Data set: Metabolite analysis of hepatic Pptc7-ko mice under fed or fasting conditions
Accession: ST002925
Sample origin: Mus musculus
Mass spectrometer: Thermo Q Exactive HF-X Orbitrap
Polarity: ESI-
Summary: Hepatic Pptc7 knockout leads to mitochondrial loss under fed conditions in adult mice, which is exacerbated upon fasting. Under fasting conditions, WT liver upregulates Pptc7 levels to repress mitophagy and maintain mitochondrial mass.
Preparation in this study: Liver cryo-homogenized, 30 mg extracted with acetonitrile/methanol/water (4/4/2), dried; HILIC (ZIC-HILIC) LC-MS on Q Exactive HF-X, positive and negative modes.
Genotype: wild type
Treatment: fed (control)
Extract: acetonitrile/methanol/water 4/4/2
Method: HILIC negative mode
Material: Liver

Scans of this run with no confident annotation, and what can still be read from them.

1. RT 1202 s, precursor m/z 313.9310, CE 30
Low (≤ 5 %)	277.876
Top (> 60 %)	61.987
Reads as inorganic or metal-containing ion. Estimated probability 0.80.

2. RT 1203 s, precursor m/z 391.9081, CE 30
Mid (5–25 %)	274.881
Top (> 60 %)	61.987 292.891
Reads as inorganic or metal-containing ion. Estimated probability 0.80.

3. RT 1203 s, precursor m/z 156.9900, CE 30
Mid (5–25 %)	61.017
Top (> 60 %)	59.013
Precursor loses H3PO4 to 59.013. No confident formula. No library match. The spectrum may be mixed.

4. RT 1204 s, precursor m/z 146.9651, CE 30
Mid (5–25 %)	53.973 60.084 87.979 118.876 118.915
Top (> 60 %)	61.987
Reads as inorganic or metal-containing ion. Estimated probability 0.65.

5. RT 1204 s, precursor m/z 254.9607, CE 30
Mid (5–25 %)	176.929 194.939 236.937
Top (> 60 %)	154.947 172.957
Reads as inorganic or metal-containing ion. Estimated probability 0.80. The spectrum may be mixed.

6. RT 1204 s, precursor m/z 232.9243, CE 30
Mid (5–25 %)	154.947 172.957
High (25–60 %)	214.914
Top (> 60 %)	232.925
Reads as inorganic or metal-containing ion. Estimated probability 0.80.

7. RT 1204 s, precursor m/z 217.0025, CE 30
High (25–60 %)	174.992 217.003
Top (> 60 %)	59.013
Precursor loses C2H2O to 174.992. Tentative formulas, best first: C4H11O6P2- 0.38. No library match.

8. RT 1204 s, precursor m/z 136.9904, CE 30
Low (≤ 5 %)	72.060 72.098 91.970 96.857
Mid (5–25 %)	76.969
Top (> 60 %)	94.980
Precursor loses C2H2O to 94.980, C2H4O2 to 76.969. Tentative composition C3H5O4S-. Estimated probability 0.52.

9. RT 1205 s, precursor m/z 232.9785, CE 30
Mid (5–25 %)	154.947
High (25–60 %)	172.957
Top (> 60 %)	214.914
Reads as inorganic or metal-containing ion. Estimated probability 0.80. The spectrum may be mixed.

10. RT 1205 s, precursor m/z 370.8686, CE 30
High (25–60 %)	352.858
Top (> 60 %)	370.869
Reads as inorganic or metal-containing ion. Estimated probability 0.80.

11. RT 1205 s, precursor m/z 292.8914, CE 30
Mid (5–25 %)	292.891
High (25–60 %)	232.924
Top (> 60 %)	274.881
Reads as inorganic or metal-containing ion. A better scan would help confirm this. Estimated probability 0.78.

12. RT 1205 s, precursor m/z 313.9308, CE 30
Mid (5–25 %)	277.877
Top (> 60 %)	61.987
Reads as inorganic or metal-containing ion. Estimated probability 0.80.

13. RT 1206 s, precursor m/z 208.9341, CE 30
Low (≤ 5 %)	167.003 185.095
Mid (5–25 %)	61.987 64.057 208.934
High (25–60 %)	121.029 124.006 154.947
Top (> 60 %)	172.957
Reads as metal adduct ion. Estimated probability 0.69.

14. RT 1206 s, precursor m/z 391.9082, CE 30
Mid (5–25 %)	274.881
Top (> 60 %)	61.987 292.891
Reads as inorganic or metal-containing ion. Estimated probability 0.80.

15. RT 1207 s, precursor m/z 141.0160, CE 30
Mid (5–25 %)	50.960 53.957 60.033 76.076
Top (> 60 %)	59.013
No confident formula. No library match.

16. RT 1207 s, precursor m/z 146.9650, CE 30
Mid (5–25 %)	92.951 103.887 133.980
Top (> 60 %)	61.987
Reads as inorganic or metal-containing ion. Estimated probability 0.65.

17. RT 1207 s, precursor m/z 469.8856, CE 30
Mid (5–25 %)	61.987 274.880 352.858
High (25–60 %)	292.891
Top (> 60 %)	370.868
Reads as inorganic or metal-containing ion. Estimated probability 0.80.

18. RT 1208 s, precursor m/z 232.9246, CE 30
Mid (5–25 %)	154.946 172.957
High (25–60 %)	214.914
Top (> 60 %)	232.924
Reads as inorganic or metal-containing ion. Estimated probability 0.80.

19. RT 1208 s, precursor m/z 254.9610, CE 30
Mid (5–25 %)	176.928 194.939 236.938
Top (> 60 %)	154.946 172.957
Reads as inorganic or metal-containing ion. Estimated probability 0.80. The spectrum may be mixed.

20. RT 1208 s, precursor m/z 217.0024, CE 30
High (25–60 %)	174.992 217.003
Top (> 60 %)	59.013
Precursor loses C2H2O to 174.992. No confident formula. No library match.

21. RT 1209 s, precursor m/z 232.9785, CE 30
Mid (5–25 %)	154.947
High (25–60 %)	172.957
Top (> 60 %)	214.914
Reads as inorganic or metal-containing ion. Estimated probability 0.80. The spectrum may be mixed.

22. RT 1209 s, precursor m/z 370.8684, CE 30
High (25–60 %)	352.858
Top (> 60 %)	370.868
Reads as inorganic or metal-containing ion. Estimated probability 0.80.

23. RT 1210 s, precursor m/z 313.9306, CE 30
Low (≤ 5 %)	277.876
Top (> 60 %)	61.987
Reads as inorganic or metal-containing ion. Estimated probability 0.80.

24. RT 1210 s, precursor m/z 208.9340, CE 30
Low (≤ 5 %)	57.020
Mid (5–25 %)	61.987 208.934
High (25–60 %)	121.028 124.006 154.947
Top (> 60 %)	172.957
Reads as metal adduct ion. Estimated probability 0.69.

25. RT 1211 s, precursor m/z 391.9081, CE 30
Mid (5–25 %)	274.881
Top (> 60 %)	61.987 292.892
Reads as inorganic or metal-containing ion. Estimated probability 0.80.
